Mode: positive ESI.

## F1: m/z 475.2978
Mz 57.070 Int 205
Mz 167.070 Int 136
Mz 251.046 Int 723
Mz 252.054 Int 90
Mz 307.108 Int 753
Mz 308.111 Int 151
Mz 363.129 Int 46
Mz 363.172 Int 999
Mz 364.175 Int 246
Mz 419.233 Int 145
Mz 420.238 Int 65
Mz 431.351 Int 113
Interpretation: Ion C28H44O4P+, likely [M+H]+ of C28H43O4P; structure open. Class: Organic phosphoric acids and derivatives. RT = 380 s.
Structure candidates for C28H43O4P [M+H]+, most likely first: bis(2,4-ditert-butylphenyl) hydrogen phosphate, CC(C)(C)c1ccc(OP(=O)(O)Oc2ccc(C(C)(C)C)cc2C(C)(C)C)c(C(C)(C)C)c1 (0.30); bis(2,6-ditert-butylphenyl) hydrogen phosphate, CC(C)(C)c1cccc(C(C)(C)C)c1OP(=O)(O)Oc1c(C(C)(C)C)cccc1C(C)(C)C (0.07); CC(C)(C)CC(C)(C)c1ccc(OP(=O)(O)Oc2ccc(C(C)(C)CC(C)(C)C)cc2)cc1 (0.04); bis(3,5-ditert-butylphenyl) hydrogen phosphate, CC(C)(C)c1cc(OP(=O)(O)Oc2cc(C(C)(C)C)cc(C(C)(C)C)c2)cc(C(C)(C)C)c1 (0.03); not listed (0.56)
Peak formulas, by exact mass: 57.070: C4H9+; 251.046: C12H12O4P+; 307.108: C16H20O4P+; 363.172: C20H28O4P+; 419.233: C24H36O4P+

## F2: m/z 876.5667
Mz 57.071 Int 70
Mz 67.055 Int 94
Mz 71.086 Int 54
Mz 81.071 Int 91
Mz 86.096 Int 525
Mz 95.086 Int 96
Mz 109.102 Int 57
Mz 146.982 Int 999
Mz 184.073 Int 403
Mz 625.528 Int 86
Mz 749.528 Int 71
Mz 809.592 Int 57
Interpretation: Low-mass fragments fit 109.102 C8H13+, 95.086 C7H11+, 86.096 C5H12N+, 81.071 C6H9+, 71.086 C5H11+, 67.055 C5H7+, 57.071 C4H9+. Formula: undetermined. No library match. RT = 383 s

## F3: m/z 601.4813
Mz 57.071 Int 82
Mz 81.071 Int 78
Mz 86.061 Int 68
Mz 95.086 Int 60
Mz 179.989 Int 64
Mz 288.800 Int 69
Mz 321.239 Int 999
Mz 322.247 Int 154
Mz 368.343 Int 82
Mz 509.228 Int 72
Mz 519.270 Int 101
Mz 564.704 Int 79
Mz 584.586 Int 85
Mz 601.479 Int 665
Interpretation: Low-mass fragments fit 95.086 C7H11+, 86.061 C4H8NO+, 81.071 C6H9+, 57.071 C4H9+. Formula: undetermined. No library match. RT = 382 s

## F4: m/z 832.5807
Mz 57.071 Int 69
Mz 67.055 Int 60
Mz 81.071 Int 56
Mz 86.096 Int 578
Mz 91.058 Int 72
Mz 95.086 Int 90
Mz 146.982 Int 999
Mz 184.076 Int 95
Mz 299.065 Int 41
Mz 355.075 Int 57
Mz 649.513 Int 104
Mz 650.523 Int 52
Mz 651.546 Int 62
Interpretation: Ion C46H84NNaO8P+, likely [M+Na]+ of C46H84NO8P; structure open. Class: Glycerophospholipids. RT = 380 s.
Peak formulas, by exact mass: 57.071: C4H9+; 67.055: C5H7+; 81.071: C6H9+; 86.096: C5H12N+; 95.086: C7H11+; 146.982: C2H5NaO4P+; 184.076: C12H10NO+; 299.065: C11H17NaO6P+

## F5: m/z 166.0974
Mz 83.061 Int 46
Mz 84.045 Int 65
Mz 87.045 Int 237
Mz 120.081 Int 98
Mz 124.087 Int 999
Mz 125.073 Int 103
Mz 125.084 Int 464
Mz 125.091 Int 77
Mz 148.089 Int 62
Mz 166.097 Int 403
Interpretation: Ion C8H12N3O+, likely [M+H]+ of C8H11N3O; structure open. RT = 383 s.
Structure candidates for C8H11N3O [M+H]+, most likely first: N-(2,5-dimethylpyrimidin-4-yl)acetamide, CC(=O)Nc1nc(C)ncc1C (in silico) (0.09); CC(=O)Nc1cnc(C)nc1C (in silico) (0.04); CC(=O)Nc1nc(C)cnc1C (in silico) (0.04); not listed (0.83)
Peak formulas, by exact mass: 83.061: C4H7N2+; 84.045: C4H6NO+; 124.087: C6H10N3+; 166.097: C8H12N3O+ precursor

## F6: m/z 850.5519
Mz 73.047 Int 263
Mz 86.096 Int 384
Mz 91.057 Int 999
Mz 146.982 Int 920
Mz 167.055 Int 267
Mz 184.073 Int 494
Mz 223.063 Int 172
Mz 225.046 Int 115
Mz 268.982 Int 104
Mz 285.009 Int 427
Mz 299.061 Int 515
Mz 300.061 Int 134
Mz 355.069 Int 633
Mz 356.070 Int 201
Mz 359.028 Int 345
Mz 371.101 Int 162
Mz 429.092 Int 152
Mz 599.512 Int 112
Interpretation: Tentative composition C47H81NO10P+. The call may need more than this one scan. RT = 384 s.
Peak formulas, by exact mass: 86.096: C5H12N+; 167.055: C5H11O6+; 184.073: C5H15NO4P+; 223.063: C14H9NO2+•; 371.101: C19H17NO7+•

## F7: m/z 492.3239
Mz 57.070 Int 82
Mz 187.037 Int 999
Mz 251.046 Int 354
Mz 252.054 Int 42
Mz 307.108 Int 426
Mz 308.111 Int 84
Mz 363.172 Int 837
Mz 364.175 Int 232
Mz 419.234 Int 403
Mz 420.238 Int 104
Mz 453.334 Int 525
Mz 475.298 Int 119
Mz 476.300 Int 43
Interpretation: Tentative composition C28H47NO4P+. RT = 379 s.
Structure candidates for C28H43O4P [M+NH4]+, most likely first: bis(2,4-ditert-butylphenyl) hydrogen phosphate, CC(C)(C)c1ccc(OP(=O)(O)Oc2ccc(C(C)(C)C)cc2C(C)(C)C)c(C(C)(C)C)c1 (0.38); not listed (0.62)
Peak formulas, by exact mass: 57.070: C4H9+; 251.046: C12H12O4P+; 307.108: C16H20O4P+; 363.172: C20H28O4P+; 419.234: C24H36O4P+; 475.298: C28H44O4P+

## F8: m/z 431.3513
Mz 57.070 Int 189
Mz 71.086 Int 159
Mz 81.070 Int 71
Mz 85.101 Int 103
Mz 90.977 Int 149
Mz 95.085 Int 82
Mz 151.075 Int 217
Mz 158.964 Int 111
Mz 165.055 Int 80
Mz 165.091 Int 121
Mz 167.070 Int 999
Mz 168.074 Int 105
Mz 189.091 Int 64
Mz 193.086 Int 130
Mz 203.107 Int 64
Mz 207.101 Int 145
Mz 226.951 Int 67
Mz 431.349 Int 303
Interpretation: Ion C28H47O3+, likely [M+H]+ of C28H46O3; structure open. RT = 378 s.
Structure candidates for C28H46O3 [M+H]+, most likely first: CC(=CCC1=C(O)C(C)=C(C)C(=O)C1=O)CCCC(C)CCCC(C)CCCC(C)C (0.25); CC1=C(C)C2=C(CCC(C)(CCCC(C)CCCC(C)CCCC(C)C)O2)C(=O)C1=O (0.19); 2-hexadecyl-2,7,8-trimethyl-3,4-dihydrochromene-5,6-dione, CCCCCCCCCCCCCCCCC1(C)CCC2=C(O1)C(C)=C(C)C(=O)C2=O (0.03); not listed (0.53)
Peak formulas, by exact mass: 57.070: C4H9+; 71.086: C5H11+; 81.070: C6H9+; 85.101: C6H13+; 95.085: C7H11+; 151.075: C9H11O2+; 165.055: C9H9O3+; 165.091: C10H13O2+; 167.070: C9H11O3+; 189.091: C12H13O2+; 193.086: C11H13O3+; 203.107: C13H15O2+; 207.101: C12H15O3+; 431.349: C28H47O3+ precursor

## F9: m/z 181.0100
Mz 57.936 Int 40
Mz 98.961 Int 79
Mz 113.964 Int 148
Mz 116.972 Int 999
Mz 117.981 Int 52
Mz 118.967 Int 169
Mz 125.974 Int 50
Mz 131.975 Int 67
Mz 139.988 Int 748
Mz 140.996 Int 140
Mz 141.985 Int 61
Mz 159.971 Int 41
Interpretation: Likely inorganic or metal-containing ion. This scan alone may not settle the call. RT = 378 s

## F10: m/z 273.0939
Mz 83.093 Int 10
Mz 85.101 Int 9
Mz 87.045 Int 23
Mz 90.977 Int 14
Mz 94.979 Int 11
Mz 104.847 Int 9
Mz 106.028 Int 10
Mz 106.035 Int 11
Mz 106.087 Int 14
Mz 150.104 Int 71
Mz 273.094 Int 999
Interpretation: Tentative composition C10H18NaO7+. This ion alone may not settle the call. RT = 378 s.
Peak formulas, by exact mass: 85.101: C6H13+; 87.045: C4H7O2+; 273.094: C10H18NaO7+ precursor

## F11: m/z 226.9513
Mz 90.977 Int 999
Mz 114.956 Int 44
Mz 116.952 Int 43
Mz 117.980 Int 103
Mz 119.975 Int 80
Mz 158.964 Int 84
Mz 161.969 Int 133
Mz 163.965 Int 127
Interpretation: Likely inorganic or metal-containing ion. RT = 381 s

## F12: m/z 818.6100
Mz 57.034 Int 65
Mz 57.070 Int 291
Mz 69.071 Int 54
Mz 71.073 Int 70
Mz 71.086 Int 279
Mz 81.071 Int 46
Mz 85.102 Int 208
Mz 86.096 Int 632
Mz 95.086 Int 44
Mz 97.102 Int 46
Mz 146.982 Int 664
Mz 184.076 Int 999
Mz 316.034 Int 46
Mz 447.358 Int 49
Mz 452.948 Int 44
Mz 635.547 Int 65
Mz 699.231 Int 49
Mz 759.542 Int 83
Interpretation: Low-mass fragments fit 86.096 C5H12N+, 85.102 C6H13+, 71.086 C5H11+, 69.071 C5H9+, 57.070 C4H9+, 57.034 C3H5O+. Formula: undetermined. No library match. RT = 384 s

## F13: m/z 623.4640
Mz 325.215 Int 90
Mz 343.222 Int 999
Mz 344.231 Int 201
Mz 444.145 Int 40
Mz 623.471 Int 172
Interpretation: Tentative composition C38H64NaO5+. This ion alone may not settle the call. RT = 385 s

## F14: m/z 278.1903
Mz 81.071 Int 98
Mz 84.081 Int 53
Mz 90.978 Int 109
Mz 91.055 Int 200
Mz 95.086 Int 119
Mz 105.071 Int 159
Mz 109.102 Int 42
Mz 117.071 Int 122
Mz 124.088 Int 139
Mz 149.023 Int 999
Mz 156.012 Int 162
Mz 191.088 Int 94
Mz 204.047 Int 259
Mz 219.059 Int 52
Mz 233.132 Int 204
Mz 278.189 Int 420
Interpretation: The ion is C20H24N+. Some main peaks are unassigned, so the spectrum may be mixed. RT = 377 s

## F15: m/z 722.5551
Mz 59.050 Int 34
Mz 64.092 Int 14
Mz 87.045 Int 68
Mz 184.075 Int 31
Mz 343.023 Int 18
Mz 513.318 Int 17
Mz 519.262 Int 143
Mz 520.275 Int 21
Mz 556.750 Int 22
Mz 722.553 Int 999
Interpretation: Tentative composition C42H76NO8+. This scan alone may not settle the call. RT = 379 s

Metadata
Source: Homo sapiens
MS platform: Q Exactive
Preparation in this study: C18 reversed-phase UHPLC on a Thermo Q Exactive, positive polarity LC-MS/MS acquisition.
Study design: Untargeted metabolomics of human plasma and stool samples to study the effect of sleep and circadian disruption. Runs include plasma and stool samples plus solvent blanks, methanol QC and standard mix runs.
Material: blood plasma
Method: C18 RP-UHPLC, positive mode, Q Exactive
Dataset: ONR HumanStudy
Repository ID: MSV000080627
